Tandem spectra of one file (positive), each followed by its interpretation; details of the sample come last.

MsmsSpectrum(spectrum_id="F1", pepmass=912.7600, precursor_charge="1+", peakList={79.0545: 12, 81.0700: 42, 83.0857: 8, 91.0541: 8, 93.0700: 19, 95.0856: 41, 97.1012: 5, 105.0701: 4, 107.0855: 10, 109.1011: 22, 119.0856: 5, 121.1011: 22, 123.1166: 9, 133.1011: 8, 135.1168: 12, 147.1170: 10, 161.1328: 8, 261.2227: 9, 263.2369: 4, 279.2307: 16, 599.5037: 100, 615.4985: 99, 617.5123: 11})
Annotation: Ion formula probably C57H102NO7+. Elutes at 1335 s.
Peak formulas, by exact mass: 617.5123 C39H69O5+; 615.4985 C39H67O5+; 599.5037 C39H67O4+; 279.2307 C18H31O2+; 263.2369 C18H31O+; 261.2227 C18H29O+; 161.1328 C12H17+; 147.1170 C11H15+; 135.1168 C10H15+; 133.1011 C10H13+; 123.1166 C9H15+; 121.1011 C9H13+; 119.0856 C9H11+; 109.1011 C8H13+; 107.0855 C8H11+; 105.0701 C8H9+; 97.1012 C7H13+; 95.0856 C7H11+; 93.0700 C7H9+; 91.0541 C7H7+; 83.0857 C6H11+; 81.0700 C6H9+; 79.0545 C6H7+

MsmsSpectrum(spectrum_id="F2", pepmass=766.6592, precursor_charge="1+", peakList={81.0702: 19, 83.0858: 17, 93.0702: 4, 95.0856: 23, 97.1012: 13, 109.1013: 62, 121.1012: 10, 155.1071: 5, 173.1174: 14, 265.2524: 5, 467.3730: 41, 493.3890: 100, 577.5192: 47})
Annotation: Ion formula probably C46H88NO7+. Elutes at 1335 s.
Peak formulas, by exact mass: 577.5192 C37H69O4+; 493.3890 C30H53O5+; 467.3730 C28H51O5+; 265.2524 C18H33O+; 173.1174 C9H17O3+; 155.1071 C9H15O2+; 121.1012 C9H13+; 109.1013 C8H13+; 97.1012 C7H13+; 95.0856 C7H11+; 93.0702 C7H9+; 83.0858 C6H11+; 81.0702 C6H9+

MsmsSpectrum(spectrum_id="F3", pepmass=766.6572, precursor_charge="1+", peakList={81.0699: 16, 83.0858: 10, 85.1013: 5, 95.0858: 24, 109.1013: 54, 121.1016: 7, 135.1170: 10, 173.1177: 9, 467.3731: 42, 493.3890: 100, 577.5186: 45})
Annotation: Ion formula probably C46H88NO7+. Elutes at 1337 s.
Peak formulas, by exact mass: 577.5186 C37H69O4+; 493.3890 C30H53O5+; 467.3731 C28H51O5+; 173.1177 C9H17O3+; 135.1170 C10H15+; 121.1016 C9H13+; 109.1013 C8H13+; 95.0858 C7H11+; 85.1013 C6H13+; 83.0858 C6H11+; 81.0699 C6H9+

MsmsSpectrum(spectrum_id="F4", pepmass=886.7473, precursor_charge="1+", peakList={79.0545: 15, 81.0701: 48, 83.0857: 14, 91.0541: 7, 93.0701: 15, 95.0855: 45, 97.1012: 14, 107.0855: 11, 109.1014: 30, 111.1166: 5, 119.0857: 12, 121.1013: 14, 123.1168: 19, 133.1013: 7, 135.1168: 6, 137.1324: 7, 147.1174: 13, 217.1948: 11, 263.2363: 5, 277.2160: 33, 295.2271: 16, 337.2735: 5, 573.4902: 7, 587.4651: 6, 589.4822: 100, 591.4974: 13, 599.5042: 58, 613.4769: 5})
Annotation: Ion formula probably C55H100NO7+. Elutes at 1337 s.
Peak formulas, by exact mass: 599.5042 C39H67O4+; 591.4974 C37H67O5+; 589.4822 C37H65O5+; 587.4651 C37H63O5+; 573.4902 C37H65O4+; 337.2735 C21H37O3+; 295.2271 C18H31O3+; 277.2160 C18H29O2+; 263.2363 C18H31O+; 217.1948 C16H25+; 147.1174 C11H15+; 137.1324 C10H17+; 135.1168 C10H15+; 133.1013 C10H13+; 123.1168 C9H15+; 121.1013 C9H13+; 119.0857 C9H11+; 111.1166 C8H15+; 109.1014 C8H13+; 107.0855 C8H11+; 97.1012 C7H13+; 95.0855 C7H11+; 93.0701 C7H9+; 91.0541 C7H7+; 83.0857 C6H11+; 81.0701 C6H9+; 79.0545 C6H7+

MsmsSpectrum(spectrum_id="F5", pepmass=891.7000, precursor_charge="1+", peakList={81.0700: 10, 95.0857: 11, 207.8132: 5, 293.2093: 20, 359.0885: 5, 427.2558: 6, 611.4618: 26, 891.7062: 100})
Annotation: Ion formula probably C55H96NaO7+. Elutes at 1335 s.
Peak formulas, by exact mass: 891.7062 C55H96NaO7+ (precursor); 611.4618 C37H64NaO5+; 293.2093 C16H30NaO3+; 95.0857 C7H11+; 81.0700 C6H9+

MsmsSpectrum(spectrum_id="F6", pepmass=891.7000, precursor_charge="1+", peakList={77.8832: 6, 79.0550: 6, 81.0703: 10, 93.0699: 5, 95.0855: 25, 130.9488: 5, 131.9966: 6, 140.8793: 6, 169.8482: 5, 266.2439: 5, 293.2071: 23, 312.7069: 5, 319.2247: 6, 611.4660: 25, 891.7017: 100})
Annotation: Ion formula probably C55H96NaO7+. Elutes at 1336 s.
Peak formulas, by exact mass: 891.7017 C55H96NaO7+ (precursor); 319.2247 C18H32NaO3+; 95.0855 C7H11+; 93.0699 C7H9+; 81.0703 C6H9+; 79.0550 C6H7+

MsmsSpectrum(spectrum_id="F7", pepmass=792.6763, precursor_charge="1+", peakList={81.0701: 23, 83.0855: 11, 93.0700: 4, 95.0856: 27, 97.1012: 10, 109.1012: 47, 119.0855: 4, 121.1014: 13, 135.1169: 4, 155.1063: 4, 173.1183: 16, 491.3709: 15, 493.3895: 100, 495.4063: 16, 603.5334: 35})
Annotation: Ion formula probably C48H90NO7+. Elutes at 1337 s.
Peak formulas, by exact mass: 603.5334 C39H71O4+; 495.4063 C30H55O5+; 493.3895 C30H53O5+; 491.3709 C30H51O5+; 173.1183 C9H17O3+; 155.1063 C9H15O2+; 135.1169 C10H15+; 121.1014 C9H13+; 119.0855 C9H11+; 109.1012 C8H13+; 97.1012 C7H13+; 95.0856 C7H11+; 93.0700 C7H9+; 83.0855 C6H11+; 81.0701 C6H9+

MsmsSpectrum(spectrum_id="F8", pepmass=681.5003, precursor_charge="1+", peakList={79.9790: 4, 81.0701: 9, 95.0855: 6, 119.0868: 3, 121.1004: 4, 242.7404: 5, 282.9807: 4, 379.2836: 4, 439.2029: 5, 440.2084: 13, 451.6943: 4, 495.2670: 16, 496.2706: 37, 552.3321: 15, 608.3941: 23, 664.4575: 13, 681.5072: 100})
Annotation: Small ions: 121.1004 C9H13+, 95.0855 C7H11+, 81.0701 C6H9+. No formula scored well. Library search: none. Elutes at 1337 s.

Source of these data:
Sample origin: Fusarium culmorum
Mass spectrometer: Q-Exactive
Preparation in this study: Extracts from PDA agar plates; untargeted LC-MS/MS on a Q-Exactive.
Sample metadata: treatment: monoculture; medium: PDA agar
Dataset: Fusarium - Serratia Interaction
Tags: Fusarium, Serratia, Microbial Interaction, Non-targted Metabolomics
MassIVE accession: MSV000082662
